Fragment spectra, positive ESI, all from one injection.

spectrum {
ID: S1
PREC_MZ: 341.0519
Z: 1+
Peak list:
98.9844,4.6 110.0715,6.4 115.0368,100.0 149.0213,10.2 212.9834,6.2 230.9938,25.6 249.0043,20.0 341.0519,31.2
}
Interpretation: Tentatively O=S(=O)(O)CC1OC(OCC(O)CO)C(O)C(O)C1O or a related isomer (C9H18O10S, [M+Na]+). Likely class: Glycerolipids. Retention 191 s.
Peak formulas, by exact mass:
341.0519 C9H18NaO10S+ (precursor)
249.0043 C6H10NaO7S+
115.0368 C3H8NaO3+
Candidates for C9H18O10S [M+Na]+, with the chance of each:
O=S(=O)(O)CC1OC(OCC(O)CO)C(O)C(O)C1O, p=70%
O=S(=O)(O)CC1OC(OC(CO)CO)C(O)C(O)C1O, p=13%
other, p=17%

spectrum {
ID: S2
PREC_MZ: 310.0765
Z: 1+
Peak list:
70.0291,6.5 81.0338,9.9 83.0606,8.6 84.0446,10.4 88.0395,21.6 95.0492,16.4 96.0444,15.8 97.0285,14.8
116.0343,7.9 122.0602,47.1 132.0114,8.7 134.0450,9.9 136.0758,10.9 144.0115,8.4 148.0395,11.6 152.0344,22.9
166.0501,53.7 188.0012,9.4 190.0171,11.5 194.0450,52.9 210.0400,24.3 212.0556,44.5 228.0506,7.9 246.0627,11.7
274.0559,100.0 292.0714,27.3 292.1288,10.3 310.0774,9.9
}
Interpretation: Ion formula probably C10H16NO10+. Retention 175 s.
Peak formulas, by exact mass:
310.0774 C10H16NO10+ (precursor)
274.0559 C10H12NO8+
228.0506 C9H10NO6+
212.0556 C9H10NO5+
210.0400 C9H8NO5+
194.0450 C9H8NO4+
166.0501 C8H8NO3+
152.0344 C7H6NO3+
148.0395 C8H6NO2+
136.0758 C8H10NO+
134.0450 C4H8NO4+
122.0602 C7H8NO+
116.0343 C4H6NO3+
97.0285 C5H5O2+
96.0444 C5H6NO+
95.0492 C6H7O+
88.0395 C3H6NO2+
84.0446 C4H6NO+
81.0338 C5H5O+
70.0291 C3H4NO+
Candidates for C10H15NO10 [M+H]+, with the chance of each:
O=C(O)CC(NC(=O)C1OC(O)C(O)C(O)C1O)C(=O)O (in silico), p=15%
other, p=85%

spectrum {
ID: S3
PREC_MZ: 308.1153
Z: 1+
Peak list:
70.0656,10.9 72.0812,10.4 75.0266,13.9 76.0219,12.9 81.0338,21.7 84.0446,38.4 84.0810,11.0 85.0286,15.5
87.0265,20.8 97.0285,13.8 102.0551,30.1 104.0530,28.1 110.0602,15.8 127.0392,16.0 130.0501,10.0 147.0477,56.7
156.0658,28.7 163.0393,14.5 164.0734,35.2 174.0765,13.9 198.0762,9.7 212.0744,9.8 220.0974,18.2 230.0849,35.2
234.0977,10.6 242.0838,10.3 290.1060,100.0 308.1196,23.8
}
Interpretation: Losses from the precursor: H2O to 290.1060. Formula candidates: C12H22NO6S+, score 0.76. The first would be C12H21NO6S as [M+H]+. Assuming C12H22NO6S+: fragments: 290.1060 C12H20NO5S+, 234.0977 C9H16NO6+, 230.0849 C10H16NO3S+, 220.0974 C12H14NO3+, 212.0744 C10H14NO2S+, 198.0762 C9H12NO4+, 174.0765 C7H12NO4+, 164.0734 C6H14NO2S+, 163.0393 C9H7O3+, 156.0658 C7H10NO3+, 147.0477 C6H11O2S+, 130.0501 C5H8NO3+, 127.0392 C6H7O3+, 110.0602 C6H8NO+, 104.0530 C4H10NS+, 102.0551 C4H8NO2+, 97.0285 C5H5O2+, 87.0265 C4H7S+, 85.0286 C4H5O2+, 84.0810 C5H10N+, 84.0446 C4H6NO+, 81.0338 C5H5O+, 76.0219 C2H6NS+, 75.0266 C3H7S+, 72.0812 C4H10N+, 70.0656 C4H8N+. Retention 165 s.

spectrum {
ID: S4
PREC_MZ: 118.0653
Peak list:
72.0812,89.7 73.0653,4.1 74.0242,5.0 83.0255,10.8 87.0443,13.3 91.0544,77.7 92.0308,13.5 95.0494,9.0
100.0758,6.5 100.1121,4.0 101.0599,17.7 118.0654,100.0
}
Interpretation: Composition C8H8N+; not identified further. This scan alone may not settle the call. Retention 121 s.

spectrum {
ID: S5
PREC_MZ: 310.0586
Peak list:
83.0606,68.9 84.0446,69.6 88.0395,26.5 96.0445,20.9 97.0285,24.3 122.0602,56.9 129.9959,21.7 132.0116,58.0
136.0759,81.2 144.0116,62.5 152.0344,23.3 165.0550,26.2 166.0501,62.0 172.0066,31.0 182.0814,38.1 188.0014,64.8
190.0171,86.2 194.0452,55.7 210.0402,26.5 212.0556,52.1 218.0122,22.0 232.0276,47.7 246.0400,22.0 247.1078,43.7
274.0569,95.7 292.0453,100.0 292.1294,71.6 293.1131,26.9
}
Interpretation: Losses from the precursor: C6H12O6 to 129.9959. Fragments with one fitting formula: 136.0759 C8H10NO+, 122.0602 C7H8NO+, 97.0285 C5H5O2+, 96.0445 C5H6NO+, 88.0395 C3H6NO2+, 84.0446 C4H6NO+, 83.0606 C4H7N2+. Commonly read as 136.0759 (tyrosine immonium), 84.0446 (glutamate or glutamine fragment), though other structures fit. Retention 174 s.

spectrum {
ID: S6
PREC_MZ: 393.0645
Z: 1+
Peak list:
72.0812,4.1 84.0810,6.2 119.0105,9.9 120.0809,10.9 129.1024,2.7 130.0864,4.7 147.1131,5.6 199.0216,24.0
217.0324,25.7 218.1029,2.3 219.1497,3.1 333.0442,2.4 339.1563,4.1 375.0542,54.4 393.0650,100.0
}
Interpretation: Losses from the precursor: H2O to 375.0542, C6H8O6 to 217.0324. Fragments with one fitting formula: 147.1131 C6H15N2O2+, 130.0864 C6H12NO2+, 129.1024 C6H13N2O+, 120.0809 C8H10N+, 84.0810 C5H10N+, 72.0812 C4H10N+. Commonly read as 120.0809 (phenylalanine immonium), though other structures fit. Retention 175 s.

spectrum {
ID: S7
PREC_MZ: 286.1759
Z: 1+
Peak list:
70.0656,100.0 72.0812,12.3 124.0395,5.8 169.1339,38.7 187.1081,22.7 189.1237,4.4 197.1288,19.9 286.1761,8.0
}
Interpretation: Tentatively Pro-Val-Ala, CC(NC(=O)C(NC(=O)C1CCCN1)C(C)C)C(=O)O or a related isomer (C13H23N3O4, [M+H]+). Likely class: Carboxylic acids and derivatives. Retention 134 s.
Peak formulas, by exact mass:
286.1761 C13H24N3O4+ (precursor)
197.1288 C10H17N2O2+
189.1237 C8H17N2O3+
187.1081 C8H15N2O3+
169.1339 C9H17N2O+
124.0395 C6H6NO2+
72.0812 C4H10N+
70.0656 C4H8N+
Candidates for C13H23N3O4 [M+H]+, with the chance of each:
Pro-Val-Ala, CC(NC(=O)C(NC(=O)C1CCCN1)C(C)C)C(=O)O, p=69%
other, p=31%

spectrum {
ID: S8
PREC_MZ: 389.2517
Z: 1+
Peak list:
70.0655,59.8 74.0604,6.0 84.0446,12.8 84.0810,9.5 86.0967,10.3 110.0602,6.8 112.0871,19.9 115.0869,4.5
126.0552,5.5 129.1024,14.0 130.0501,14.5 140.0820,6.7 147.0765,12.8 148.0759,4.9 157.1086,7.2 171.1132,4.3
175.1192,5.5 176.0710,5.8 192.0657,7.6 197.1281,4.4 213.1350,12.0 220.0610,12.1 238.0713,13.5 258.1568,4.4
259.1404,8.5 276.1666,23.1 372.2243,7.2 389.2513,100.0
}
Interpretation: Losses from the precursor: NH3 to 372.2243. Formula candidates: C16H33N6O5+, score 0.79. The first would be C16H32N6O5 as [M+H]+. Assuming C16H33N6O5+: fragment formulas: 372.2243 C16H30N5O5+, 276.1666 C10H22N5O4+, 259.1404 C10H19N4O4+, 258.1568 C10H20N5O3+, 213.1350 C9H17N4O2+, 197.1281 C10H17N2O2+, 192.0657 C10H10NO3+, 176.0710 C10H10NO2+, 175.1192 C6H15N4O2+, 171.1132 C8H15N2O2+, 157.1086 C6H13N4O+, 148.0759 C9H10NO+, 147.0765 C5H11N2O3+, 140.0820 C6H10N3O+, 130.0501 C5H8NO3+, 129.1024 C6H13N2O+, 126.0552 C6H8NO2+, 115.0869 C5H11N2O+, 112.0871 C5H10N3+, 110.0602 C6H8NO+, 86.0967 C5H12N+, 84.0810 C5H10N+, 84.0446 C4H6NO+, 74.0604 C3H8NO+, 70.0655 C4H8N+. Retention 174 s.

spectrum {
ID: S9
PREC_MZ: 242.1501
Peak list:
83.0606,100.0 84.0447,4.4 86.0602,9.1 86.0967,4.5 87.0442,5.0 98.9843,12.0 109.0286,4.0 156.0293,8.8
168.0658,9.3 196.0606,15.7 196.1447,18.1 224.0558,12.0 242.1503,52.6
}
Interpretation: Likely formula C11H19N3O3 ([M+H]+, ion C11H20N3O3+). Likely class: Carboxylic acids and derivatives. Retention 195 s.
Peak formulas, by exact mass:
242.1503 C11H20N3O3+ (precursor)
196.1447 C10H18N3O+
168.0658 C8H10NO3+
109.0286 C6H5O2+
87.0442 C4H7O2+
86.0967 C5H12N+
86.0602 C4H8NO+
84.0447 C4H6NO+
83.0606 C4H7N2+
Candidates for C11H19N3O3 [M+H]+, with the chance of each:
CCC(C)C(NC(=O)C1CCC(N)=N1)C(=O)O (in silico), p=10%
CC(C)CC(NC(=O)C1CCC(N)=N1)C(=O)O (in silico), p=9%
other, p=81%

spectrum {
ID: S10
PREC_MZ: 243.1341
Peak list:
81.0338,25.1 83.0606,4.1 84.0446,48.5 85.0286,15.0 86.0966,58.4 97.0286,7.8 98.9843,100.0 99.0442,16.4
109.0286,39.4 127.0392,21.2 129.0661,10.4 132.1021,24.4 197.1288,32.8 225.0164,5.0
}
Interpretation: Likely formula C11H18N2O4 ([M+H]+, ion C11H19N2O4+). This scan alone may not settle the call. Retention 195 s.
Peak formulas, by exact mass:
197.1288 C10H17N2O2+
132.1021 C6H14NO2+
129.0661 C5H9N2O2+
127.0392 C6H7O3+
109.0286 C6H5O2+
99.0442 C5H7O2+
97.0286 C5H5O2+
86.0966 C5H12N+
85.0286 C4H5O2+
84.0446 C4H6NO+
83.0606 C4H7N2+
81.0338 C5H5O+
Candidates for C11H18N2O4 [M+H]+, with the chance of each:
3-(5-butan-2-yl-3,6-dioxopiperazin-2-yl)propanoic acid, CCC(C)C1NC(=O)C(CCC(=O)O)NC1=O, p=6%
PyroglutamylIsoleucine, CCC(C)C(NC(=O)C1CCC(=O)N1)C(=O)O, p=5%
Pyroglutamylleucine, CC(C)CC(NC(=O)C1CCC(=O)N1)C(=O)O, p=4%
other, p=85%

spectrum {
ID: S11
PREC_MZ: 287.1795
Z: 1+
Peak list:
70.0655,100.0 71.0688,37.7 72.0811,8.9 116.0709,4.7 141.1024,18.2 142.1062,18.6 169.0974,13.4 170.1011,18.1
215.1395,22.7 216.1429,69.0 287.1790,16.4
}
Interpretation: Tentatively Ala-Pro-Val, CC(N)C(=O)N1CCCC1C(=O)NC(C(=O)O)C(C)C or a related isomer (C13H23N3O4, [M+H]+). What was isolated is the M+1 isotope of that ion. Retention 201 s.

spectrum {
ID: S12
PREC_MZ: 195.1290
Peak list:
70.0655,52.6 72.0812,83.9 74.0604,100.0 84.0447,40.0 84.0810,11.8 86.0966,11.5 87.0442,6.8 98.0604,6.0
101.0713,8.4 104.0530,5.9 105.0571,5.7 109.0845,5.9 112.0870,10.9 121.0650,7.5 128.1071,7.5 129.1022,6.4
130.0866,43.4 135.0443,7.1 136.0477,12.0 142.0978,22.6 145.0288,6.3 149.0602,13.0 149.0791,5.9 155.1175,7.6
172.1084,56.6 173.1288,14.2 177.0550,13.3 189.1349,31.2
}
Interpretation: Fragments with one fitting formula: 86.0966 C5H12N+, 74.0604 C3H8NO+, 72.0812 C4H10N+. Retention 140 s.

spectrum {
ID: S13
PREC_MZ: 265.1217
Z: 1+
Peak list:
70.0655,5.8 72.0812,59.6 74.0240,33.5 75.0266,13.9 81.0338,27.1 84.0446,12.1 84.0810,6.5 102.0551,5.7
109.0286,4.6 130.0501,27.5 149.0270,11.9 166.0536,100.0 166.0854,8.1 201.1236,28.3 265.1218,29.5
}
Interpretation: Tentatively CC(C)C(N)C(=O)NC(CC[S+](C)[O-])C(=O)O or a related isomer (C10H20N2O4S, [M+H]+). Likely class: Carboxylic acids and derivatives. Retention 205 s.
Peak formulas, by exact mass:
265.1218 C10H21N2O4S+ (precursor)
201.1236 C9H17N2O3+
166.0536 C5H12NO3S+
149.0270 C5H9O3S+
130.0501 C5H8NO3+
109.0286 C6H5O2+
102.0551 C4H8NO2+
84.0810 C5H10N+
84.0446 C4H6NO+
81.0338 C5H5O+
74.0240 C2H4NO2+
72.0812 C4H10N+
70.0655 C4H8N+
Candidates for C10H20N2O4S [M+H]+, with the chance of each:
CC(C)C(N)C(=O)NC(CC[S+](C)[O-])C(=O)O, p=62%
other, p=38%

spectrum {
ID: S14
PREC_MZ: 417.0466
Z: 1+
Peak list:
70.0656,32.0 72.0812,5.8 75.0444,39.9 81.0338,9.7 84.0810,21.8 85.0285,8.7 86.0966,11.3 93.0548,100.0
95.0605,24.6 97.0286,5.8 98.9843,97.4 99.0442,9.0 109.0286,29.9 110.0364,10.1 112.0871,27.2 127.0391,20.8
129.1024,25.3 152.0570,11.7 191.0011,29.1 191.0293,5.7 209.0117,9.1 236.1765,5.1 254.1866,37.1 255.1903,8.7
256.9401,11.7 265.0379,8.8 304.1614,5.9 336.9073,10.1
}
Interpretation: Fragments with one fitting formula: 129.1024 C6H13N2O+, 127.0391 C6H7O3+, 112.0871 C5H10N3+, 109.0286 C6H5O2+, 99.0442 C5H7O2+, 97.0286 C5H5O2+, 95.0605 C5H7N2+, 93.0548 C3H9O3+, 86.0966 C5H12N+, 85.0285 C4H5O2+, 84.0810 C5H10N+, 81.0338 C5H5O+, 75.0444 C3H7O2+, 72.0812 C4H10N+, 70.0656 C4H8N+. Commonly read as 84.0810 (lysine or pipecolate immonium), 70.0656 (proline immonium), though other structures fit. Retention 191 s.

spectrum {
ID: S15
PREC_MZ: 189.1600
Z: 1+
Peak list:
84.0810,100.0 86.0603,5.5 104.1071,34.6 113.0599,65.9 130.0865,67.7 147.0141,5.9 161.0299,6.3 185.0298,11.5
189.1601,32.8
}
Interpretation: Composition C9H21N2O2+; not identified further. Likely class: Carboxylic acids and derivatives. This scan alone may not settle the call. Retention 55 s.
Peak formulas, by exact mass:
189.1601 C9H21N2O2+ (precursor)
130.0865 C6H12NO2+
104.1071 C5H14NO+
86.0603 C4H8NO+
84.0810 C5H10N+

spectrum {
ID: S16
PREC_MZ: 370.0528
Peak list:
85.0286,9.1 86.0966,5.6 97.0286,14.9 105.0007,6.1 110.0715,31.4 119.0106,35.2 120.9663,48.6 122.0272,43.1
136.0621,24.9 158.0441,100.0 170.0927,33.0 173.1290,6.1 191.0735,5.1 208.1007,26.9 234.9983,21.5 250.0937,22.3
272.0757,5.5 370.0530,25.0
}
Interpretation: [M+Na]+ of C10H14N5O7P; best candidate, uncertain: adenosine 5'-monophosphate, Nc1ncnc2c1ncn2C1OC(COP(=O)(O)O)C(O)C1O. Retention 168 s.
Peak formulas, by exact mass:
370.0530 C10H14N5NaO7P+ (precursor)
272.0757 C10H11N5NaO3+
170.0927 C7H12N3O2+
136.0621 C5H6N5+
119.0106 C5H4NaO2+
110.0715 C5H8N3+
97.0286 C5H5O2+
86.0966 C5H12N+
85.0286 C4H5O2+
Candidates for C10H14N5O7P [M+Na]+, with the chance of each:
adenosine 5'-monophosphate, Nc1ncnc2c1ncn2C1OC(COP(=O)(O)O)C(O)C1O, p=66%
3'-AMP, Nc1ncnc2c1ncn2C1OC(CO)C(OP(=O)(O)O)C1O, p=3%
other, p=31%

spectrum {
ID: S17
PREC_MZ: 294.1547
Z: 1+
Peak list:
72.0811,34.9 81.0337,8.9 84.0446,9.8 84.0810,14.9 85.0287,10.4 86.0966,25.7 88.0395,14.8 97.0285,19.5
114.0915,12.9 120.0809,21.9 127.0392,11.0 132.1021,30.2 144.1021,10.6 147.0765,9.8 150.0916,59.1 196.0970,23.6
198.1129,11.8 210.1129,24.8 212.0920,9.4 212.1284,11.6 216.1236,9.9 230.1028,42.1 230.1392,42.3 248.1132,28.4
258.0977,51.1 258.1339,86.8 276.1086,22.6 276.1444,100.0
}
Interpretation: Tentatively CC(C)CC(NC(C=O)C(O)C(O)C(O)CO)C(=O)O or a related isomer (C12H23NO7, [M+H]+). Retention 153 s.
Peak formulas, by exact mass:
276.1444 C12H22NO6+
258.1339 C12H20NO5+
248.1132 C10H18NO6+
230.1392 C11H20NO4+
230.1028 C10H16NO5+
216.1236 C10H18NO4+
212.1284 C11H18NO3+
212.0920 C10H14NO4+
210.1129 C11H16NO3+
198.1129 C10H16NO3+
196.0970 C10H14NO3+
150.0916 C9H12NO+
144.1021 C7H14NO2+
132.1021 C6H14NO2+
127.0392 C6H7O3+
120.0809 C8H10N+
114.0915 C6H12NO+
97.0285 C5H5O2+
88.0395 C3H6NO2+
86.0966 C5H12N+
85.0287 C4H5O2+
84.0810 C5H10N+
84.0446 C4H6NO+
81.0337 C5H5O+
72.0811 C4H10N+
Candidates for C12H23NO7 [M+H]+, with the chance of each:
CC(C)CC(NC(C=O)C(O)C(O)C(O)CO)C(=O)O, p=29%
other, p=71%

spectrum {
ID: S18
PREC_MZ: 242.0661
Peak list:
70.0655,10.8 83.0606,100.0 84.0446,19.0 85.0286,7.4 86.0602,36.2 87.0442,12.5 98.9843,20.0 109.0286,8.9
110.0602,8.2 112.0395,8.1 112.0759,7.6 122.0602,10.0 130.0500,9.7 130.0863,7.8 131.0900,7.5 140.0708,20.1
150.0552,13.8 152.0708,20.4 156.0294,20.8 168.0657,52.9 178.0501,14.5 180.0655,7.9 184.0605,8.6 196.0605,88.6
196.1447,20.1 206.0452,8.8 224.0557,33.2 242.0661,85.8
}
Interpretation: Composition C10H12NO6+; not identified further. Retention 189 s.
Peak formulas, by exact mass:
242.0661 C10H12NO6+ (precursor)
224.0557 C10H10NO5+
206.0452 C10H8NO4+
196.0605 C9H10NO4+
184.0605 C8H10NO4+
180.0655 C9H10NO3+
178.0501 C9H8NO3+
168.0657 C8H10NO3+
156.0294 C6H6NO4+
152.0708 C8H10NO2+
150.0552 C8H8NO2+
140.0708 C7H10NO2+
130.0500 C5H8NO3+
122.0602 C7H8NO+
112.0759 C6H10NO+
112.0395 C5H6NO2+
110.0602 C6H8NO+
109.0286 C6H5O2+
87.0442 C4H7O2+
86.0602 C4H8NO+
85.0286 C4H5O2+
84.0446 C4H6NO+
70.0655 C4H8N+

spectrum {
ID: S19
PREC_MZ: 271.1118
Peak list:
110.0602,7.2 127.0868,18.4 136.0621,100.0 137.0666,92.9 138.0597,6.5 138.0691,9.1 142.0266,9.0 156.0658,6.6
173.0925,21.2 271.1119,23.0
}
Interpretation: The ion at 136.0621 would be the monomer if this is a proton-bound dimer. Fragments with one fitting formula: 173.0925 C7H13N2O3+, 156.0658 C7H10NO3+, 127.0868 C6H11N2O+, 110.0602 C6H8NO+. Retention 141 s.

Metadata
Organism: Solanum lycopersicum
Instrument: Q Exactive
Preparation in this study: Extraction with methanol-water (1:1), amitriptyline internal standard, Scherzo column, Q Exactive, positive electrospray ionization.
Extract: methanol-water (1:1)
Method: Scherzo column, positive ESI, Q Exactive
Material: Endocarp
Data set: Tomato Endophyte Positive Mode
Tags: Tomato, Endophyte
Accession: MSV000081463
